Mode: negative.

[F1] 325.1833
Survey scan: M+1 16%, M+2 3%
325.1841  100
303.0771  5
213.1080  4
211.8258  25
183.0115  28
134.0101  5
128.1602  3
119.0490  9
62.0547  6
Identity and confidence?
Best ion formula, uncertain: C18H29O3S-. tR 50 s.

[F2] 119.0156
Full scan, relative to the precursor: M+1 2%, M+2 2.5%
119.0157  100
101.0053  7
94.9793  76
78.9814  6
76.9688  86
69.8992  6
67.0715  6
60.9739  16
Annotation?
Reads as inorganic or metal-containing ion. Estimated probability 0.80. tR 807 s.

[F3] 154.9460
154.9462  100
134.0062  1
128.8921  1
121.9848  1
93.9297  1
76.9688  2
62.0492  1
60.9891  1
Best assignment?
Reads as inorganic or metal-containing ion. Estimated probability 0.65. tR 924 s.

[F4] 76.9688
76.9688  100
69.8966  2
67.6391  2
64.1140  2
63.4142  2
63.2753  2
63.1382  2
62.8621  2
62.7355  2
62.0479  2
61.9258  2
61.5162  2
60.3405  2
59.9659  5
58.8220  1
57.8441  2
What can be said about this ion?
Reads as inorganic or metal-containing ion. This scan alone may not settle the call. Estimated probability 0.78. tR 1171 s.

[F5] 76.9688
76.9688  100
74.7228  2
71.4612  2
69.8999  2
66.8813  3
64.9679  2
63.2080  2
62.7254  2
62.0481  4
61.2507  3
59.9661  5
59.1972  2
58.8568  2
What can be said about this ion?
Reads as inorganic or metal-containing ion. Estimated probability 0.65. tR 1362 s.

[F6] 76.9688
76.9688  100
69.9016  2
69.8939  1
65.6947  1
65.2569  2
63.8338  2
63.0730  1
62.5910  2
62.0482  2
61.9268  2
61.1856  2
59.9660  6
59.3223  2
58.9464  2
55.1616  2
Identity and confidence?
Reads as inorganic or metal-containing ion. Estimated probability 0.80. tR 1515 s.

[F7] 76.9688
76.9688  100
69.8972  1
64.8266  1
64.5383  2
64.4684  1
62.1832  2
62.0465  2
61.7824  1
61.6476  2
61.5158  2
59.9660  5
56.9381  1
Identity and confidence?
Reads as inorganic or metal-containing ion. Estimated probability 0.65. tR 1745 s.

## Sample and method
Acquired on: Thermo Q Exactive Orbitrap
Study design: Mouse pups with oxygen-induced retinopathy were given L-serine or vehicle by intraperitoneal injection from postnatal day 12 to 16. Retinas were collected at postnatal day 17 for metabolomics to test how serine supplementation changes retinal metabolism.
Material: internal standard mix
Run type: standard
Sample: sample source: Internal Std; chromatography: HILIC; SeQuant ZIC-pHILIC (150 x 2.1mm, 5um)
Project: Exogenous L-serine supply protects against retinopathy of prematurity in a murine model
